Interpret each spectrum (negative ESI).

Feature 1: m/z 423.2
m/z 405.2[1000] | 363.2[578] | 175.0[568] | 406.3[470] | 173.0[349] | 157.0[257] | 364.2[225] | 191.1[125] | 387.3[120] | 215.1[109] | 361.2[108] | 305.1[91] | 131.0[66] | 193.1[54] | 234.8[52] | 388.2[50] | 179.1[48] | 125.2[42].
Composition C17H27O12-; not identified further. This scan alone may not settle the call. Eluted at 1939 s. Energy setting: 35.

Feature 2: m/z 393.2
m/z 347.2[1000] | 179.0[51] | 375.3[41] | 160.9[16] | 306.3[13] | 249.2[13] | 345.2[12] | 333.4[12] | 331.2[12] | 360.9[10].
Composition C17H29O10-; not identified further. This scan alone may not settle the call. Eluted at 1940 s. Energy setting: 35.

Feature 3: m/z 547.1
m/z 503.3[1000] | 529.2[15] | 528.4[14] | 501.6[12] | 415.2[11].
Composition C22H27O16-; not identified further. This ion alone may not settle the call. Eluted at 1940 s. Energy setting: 35.

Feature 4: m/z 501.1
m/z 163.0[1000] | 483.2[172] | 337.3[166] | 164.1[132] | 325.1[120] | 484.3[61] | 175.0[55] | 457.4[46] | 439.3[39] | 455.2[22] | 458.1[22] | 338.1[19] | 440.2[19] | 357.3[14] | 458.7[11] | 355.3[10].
Composition C21H25O14-; not identified further. This scan alone may not settle the call. Eluted at 1944 s. Energy setting: 35.

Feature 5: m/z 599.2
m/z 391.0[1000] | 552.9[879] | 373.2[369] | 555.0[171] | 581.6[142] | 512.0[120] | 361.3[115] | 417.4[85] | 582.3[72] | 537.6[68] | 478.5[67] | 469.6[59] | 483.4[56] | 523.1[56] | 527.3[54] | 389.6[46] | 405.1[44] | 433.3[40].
Ion formula probably C27H35O15-. This scan alone may not settle the call. Eluted at 1945 s. Energy setting: 35.

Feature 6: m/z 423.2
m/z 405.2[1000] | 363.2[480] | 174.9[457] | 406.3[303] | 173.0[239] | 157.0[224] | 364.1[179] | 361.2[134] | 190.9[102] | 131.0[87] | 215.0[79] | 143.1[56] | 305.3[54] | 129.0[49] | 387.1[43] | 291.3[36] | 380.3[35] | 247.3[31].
Composition C17H27O12-; not identified further. This scan alone may not settle the call. Eluted at 1949 s. Energy setting: 35.

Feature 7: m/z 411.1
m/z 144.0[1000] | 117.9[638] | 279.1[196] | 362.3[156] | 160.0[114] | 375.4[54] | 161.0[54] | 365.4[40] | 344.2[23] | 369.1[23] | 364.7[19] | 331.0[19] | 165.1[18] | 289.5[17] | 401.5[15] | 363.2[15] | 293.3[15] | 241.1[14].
Ion formula probably C15H19N6O8-. This scan alone may not settle the call. Eluted at 1953 s. Energy setting: 35.

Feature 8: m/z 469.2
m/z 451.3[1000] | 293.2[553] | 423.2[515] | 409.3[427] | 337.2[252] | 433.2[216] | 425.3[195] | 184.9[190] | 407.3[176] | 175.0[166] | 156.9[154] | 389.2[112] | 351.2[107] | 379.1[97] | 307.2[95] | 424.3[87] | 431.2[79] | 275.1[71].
Composition C19H33O13-; not identified further. This scan alone may not settle the call. Eluted at 1954 s. Energy setting: 35.

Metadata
Listed for the study as a whole: Petroselinum crispum, blank sample
Instrument: LTQ-FT (Thermo Fisher Scientific)
Run details: organism: Petroselinum crispum; cultivar: Paramount; treatment: cultivation shelf grown; tissue: root
Title: LC-MS analysis of parsley
